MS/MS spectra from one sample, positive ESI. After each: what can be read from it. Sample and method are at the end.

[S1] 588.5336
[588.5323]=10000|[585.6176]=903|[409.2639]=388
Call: Ion formula C36H71NNaO3+; adduct and structure open. This ion alone may not settle the call. RT = 598 s

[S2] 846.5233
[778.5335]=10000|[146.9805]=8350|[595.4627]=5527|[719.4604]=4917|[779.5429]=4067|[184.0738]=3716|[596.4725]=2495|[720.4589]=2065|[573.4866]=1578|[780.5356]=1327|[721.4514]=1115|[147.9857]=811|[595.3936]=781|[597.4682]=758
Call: Tentative composition C45H78NNaO10P+. This ion alone may not settle the call. RT = 547 s.
Fragment ions: 146.9805 C2H5NaO4P+

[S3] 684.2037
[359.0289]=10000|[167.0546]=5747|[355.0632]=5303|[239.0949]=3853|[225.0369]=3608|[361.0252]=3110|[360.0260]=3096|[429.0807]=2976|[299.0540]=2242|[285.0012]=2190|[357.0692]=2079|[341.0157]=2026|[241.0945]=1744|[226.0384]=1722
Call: Likely siloxane background ion. RT = 622 s

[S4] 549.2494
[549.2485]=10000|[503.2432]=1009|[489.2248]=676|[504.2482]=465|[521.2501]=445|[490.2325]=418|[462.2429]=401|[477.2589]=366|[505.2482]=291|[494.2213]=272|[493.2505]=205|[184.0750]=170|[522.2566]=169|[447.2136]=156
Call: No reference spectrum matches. Ranked ion formulas (unconfirmed): C20H41N2O15+ 0.22. Mass differences fit CO to 521.2501, CH2O2 to 503.2432, C2H4O2 to 489.2248. RT = 472 s

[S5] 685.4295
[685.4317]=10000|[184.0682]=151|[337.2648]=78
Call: Tentative composition C42H63NaO4P+. This ion alone may not settle the call. RT = 593 s

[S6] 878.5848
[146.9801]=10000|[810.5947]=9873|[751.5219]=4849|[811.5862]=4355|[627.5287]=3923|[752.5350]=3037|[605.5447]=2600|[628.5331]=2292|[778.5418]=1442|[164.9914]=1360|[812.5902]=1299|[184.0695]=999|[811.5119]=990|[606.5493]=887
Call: Tentative composition C47H86NNaO10P+. This ion alone may not settle the call. RT = 569 s.
Fragment ions: 164.9914 C2H7NaO5P+; 146.9801 C2H5NaO4P+

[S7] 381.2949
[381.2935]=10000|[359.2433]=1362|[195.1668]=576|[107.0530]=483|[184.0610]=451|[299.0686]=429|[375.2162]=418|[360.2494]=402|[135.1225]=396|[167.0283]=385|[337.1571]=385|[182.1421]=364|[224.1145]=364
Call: Ion formula C21H42NaO4+; adduct and structure open. This ion alone may not settle the call. RT = 462 s

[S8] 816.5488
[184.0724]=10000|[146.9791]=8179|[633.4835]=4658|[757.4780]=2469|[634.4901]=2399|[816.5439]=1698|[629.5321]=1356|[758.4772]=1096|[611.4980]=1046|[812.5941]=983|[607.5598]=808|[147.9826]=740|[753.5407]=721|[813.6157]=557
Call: Tentative composition C47H79NO8P+. A better scan would help confirm this. RT = 573 s.
Fragment ions: 816.5439 C47H79NO8P+ (precursor); 758.4772 C43H69NO8P+ (C4H10 lost); 757.4780 C44H70O8P+ (C3H9N lost); 184.0724 C5H15NO4P+

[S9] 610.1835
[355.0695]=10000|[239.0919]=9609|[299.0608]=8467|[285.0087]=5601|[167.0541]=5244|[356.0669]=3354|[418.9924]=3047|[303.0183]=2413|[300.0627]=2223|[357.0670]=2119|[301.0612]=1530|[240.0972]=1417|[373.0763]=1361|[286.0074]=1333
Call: Likely siloxane background ion. RT = 590 s

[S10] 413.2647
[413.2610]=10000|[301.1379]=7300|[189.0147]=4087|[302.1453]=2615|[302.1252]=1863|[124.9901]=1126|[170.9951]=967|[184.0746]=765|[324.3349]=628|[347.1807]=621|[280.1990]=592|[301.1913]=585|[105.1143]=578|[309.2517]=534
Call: Tentatively Diisooctyl phthalate, CC(C)CCCCCOC(=O)c1ccccc1C(=O)OCCCCCC(C)C or a related isomer (C24H38O4, [M+Na]+). Likely class: Benzene and substituted derivatives. RT = 493 s.
Fragment ions: 413.2610 C24H38NaO4+ (precursor); 301.1379 C16H22NaO4+; 189.0147 C8H6NaO4+
Structure candidates for C24H38O4 [M+Na]+, most likely first: Dioctyl Phthalate, CCCCCCCCOC(=O)c1ccccc1C(=O)OCCCCCCCC 30%; Diisooctyl phthalate, CC(C)CCCCCOC(=O)c1ccccc1C(=O)OCCCCCC(C)C 8%; 2-O-(2-ethylhexyl) 1-O-octyl benzene-1,2-dicarboxylate, CCCCCCCCOC(=O)c1ccccc1C(=O)OCC(CC)CCCC 4%; not listed 58%

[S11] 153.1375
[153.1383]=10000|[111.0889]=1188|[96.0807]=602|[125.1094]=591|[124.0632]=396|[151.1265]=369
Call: Ion formula C9H17N2+; adduct and structure open. RT = 591 s

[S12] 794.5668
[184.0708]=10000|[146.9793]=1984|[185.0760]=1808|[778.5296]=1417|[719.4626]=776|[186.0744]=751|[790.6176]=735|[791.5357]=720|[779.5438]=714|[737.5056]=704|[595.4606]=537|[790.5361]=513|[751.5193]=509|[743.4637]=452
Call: Likely formula C45H80NO8P ([M+H]+, ion C45H81NO8P+). Likely class: Glycerophospholipids. RT = 546 s.
Fragment ions: 778.5296 C44H77NO8P+ (CH4 lost); 751.5193 C43H76O8P+ (C2H5N lost); 737.5056 C42H74O8P+ (C3H7N lost); 184.0708 C5H15NO4P+

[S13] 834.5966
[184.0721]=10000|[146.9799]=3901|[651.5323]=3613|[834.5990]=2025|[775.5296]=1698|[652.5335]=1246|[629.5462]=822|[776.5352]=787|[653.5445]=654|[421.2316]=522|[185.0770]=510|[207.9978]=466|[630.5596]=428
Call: Probably PC 40:6, C48H84NO8P, as [M+H]+. A better scan would help confirm this. RT = 443 s.
Fragment ions: 834.5990 C48H85NO8P+ (precursor); 775.5296 C45H76O8P+ (C3H9N lost); 207.9978 C5H7NO6P+; 184.0721 C5H15NO4P+

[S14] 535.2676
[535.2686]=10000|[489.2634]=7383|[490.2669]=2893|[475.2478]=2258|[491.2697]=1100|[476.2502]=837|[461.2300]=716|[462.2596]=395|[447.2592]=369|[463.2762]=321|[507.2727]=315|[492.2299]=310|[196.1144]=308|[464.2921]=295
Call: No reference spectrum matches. Ranked ion formulas (unconfirmed): C33H35N4O3+ 0.21. Mass differences fit CH2O2 to 489.2634, C2H4O2 to 475.2478. RT = 475 s

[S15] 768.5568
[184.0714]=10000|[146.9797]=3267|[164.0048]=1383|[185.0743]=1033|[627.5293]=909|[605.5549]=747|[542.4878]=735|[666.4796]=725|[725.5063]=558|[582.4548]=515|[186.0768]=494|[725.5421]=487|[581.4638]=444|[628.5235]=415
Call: Tentative composition C43H79NO8P+. Likely class: Glycerophospholipids. A better scan would help confirm this. RT = 526 s.
Fragment ions: 725.5421 C42H78O7P+ (HNCO lost); 725.5063 C41H74O8P+ (C2H5N lost); 666.4796 C38H69NO6P+; 627.5293 C41H71O4+; 582.4548 C34H65NO4P+; 581.4638 C35H66O4P+; 184.0714 C5H15NO4P+

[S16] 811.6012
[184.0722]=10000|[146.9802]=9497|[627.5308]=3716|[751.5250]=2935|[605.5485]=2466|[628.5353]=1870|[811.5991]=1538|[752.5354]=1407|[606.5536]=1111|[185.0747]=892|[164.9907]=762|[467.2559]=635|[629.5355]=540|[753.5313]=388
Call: Tentatively the lipid PC 38:4 (C46H84NO8P, [M+H]+). What was isolated is the M+1 isotope of that ion. RT = 553 s

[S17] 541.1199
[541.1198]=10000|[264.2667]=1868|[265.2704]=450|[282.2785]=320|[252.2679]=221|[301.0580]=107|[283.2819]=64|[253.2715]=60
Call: Likely siloxane background ion. A better scan would help confirm this. RT = 560 s

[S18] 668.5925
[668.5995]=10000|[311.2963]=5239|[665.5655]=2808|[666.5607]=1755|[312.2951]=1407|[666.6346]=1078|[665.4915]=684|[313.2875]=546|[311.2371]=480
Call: Likely inorganic or metal-containing ion. A better scan would help confirm this. RT = 641 s

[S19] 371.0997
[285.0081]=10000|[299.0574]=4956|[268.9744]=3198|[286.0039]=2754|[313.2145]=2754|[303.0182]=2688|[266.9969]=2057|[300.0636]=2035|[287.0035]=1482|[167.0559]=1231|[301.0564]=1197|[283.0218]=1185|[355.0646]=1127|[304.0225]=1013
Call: Likely siloxane background ion. RT = 462 s

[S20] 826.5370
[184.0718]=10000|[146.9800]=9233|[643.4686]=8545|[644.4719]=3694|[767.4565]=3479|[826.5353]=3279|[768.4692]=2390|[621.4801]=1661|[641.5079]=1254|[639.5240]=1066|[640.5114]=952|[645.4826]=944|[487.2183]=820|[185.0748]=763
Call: Tentative composition C46H78NNaO8P+. This ion alone may not settle the call. RT = 510 s.
Fragment ions: 826.5353 C46H78NNaO8P+ (precursor); 767.4565 C43H69NaO8P+ (C3H9N lost); 146.9800 C2H5NaO4P+

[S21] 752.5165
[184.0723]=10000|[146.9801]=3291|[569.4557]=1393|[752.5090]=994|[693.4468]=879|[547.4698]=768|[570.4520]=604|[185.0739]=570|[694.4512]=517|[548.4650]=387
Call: Tentatively the lipid PC 34:5 (C42H74NO8P, [M+H]+). RT = 528 s.
Fragment ions: 693.4468 C39H66O8P+ (C3H9N lost); 547.4698 C35H63O4+; 184.0723 C5H15NO4P+

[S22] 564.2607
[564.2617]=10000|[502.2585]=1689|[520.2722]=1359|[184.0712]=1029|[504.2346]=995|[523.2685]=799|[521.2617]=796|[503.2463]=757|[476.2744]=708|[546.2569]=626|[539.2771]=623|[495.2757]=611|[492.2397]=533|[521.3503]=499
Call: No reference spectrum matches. No formula scored well. Mass differences fit CO2 to 520.2722, C2H4O2 to 504.2346. RT = 444 s

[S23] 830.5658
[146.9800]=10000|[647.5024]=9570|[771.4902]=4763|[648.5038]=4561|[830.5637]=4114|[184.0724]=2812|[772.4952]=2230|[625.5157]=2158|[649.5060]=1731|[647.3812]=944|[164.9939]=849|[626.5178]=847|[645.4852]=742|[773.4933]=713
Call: Likely formula C46H82NO8P ([M+Na]+, ion C46H82NNaO8P+). RT = 617 s.
Fragment ions: 830.5637 C46H82NNaO8P+ (precursor); 771.4902 C43H73NaO8P+ (C3H9N lost); 146.9800 C2H5NaO4P+

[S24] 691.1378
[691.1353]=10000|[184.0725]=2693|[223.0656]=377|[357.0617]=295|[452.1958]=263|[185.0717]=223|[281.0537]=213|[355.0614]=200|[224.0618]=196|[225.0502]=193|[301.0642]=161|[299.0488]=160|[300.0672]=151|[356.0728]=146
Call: Likely inorganic or metal-containing ion. A better scan would help confirm this. RT = 549 s

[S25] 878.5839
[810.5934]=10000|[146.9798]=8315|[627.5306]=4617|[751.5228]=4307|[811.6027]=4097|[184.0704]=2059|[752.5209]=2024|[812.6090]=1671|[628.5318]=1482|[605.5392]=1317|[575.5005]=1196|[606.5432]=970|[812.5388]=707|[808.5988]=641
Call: Tentative composition C47H86NNaO10P+. This ion alone may not settle the call. RT = 530 s.
Fragment ions: 146.9798 C2H5NaO4P+

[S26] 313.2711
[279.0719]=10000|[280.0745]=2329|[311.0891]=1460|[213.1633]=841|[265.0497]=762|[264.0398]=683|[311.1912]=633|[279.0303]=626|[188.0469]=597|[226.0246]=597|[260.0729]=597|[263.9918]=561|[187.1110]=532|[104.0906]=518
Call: Tentative composition C19H37O3+. A better scan would help confirm this. Much of the strong signal is not assigned to this ion. RT = 430 s

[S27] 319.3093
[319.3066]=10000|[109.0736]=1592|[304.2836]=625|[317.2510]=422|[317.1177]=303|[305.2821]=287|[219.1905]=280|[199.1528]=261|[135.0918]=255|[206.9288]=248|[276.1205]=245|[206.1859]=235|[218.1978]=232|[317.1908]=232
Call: Tentative composition C21H39N2+. A better scan would help confirm this. RT = 527 s

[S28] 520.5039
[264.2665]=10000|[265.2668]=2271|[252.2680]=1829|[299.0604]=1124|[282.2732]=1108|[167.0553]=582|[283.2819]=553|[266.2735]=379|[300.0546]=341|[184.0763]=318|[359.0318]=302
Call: Likely formula C34H67NO3 ([M+H-H2O]+, ion C34H66NO2+). Likely class: Sphingolipids. A better scan would help confirm this. RT = 566 s.
Fragment ions: 264.2665 C18H34N+; 252.2680 C17H34N+

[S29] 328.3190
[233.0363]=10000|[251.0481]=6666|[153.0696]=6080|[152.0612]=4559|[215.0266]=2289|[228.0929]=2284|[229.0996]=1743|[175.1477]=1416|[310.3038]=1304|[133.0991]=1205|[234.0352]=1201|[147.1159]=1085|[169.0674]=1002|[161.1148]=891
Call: Tentative composition C20H42NO2+. A better scan would help confirm this. RT = 442 s

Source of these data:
Source given for the study: animalia
MS platform: maXis
Preparation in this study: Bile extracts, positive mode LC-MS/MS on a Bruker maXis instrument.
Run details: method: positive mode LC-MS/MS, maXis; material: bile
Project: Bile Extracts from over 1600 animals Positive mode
Tags: Bile Acids, Animals, Bile Salts
Accession: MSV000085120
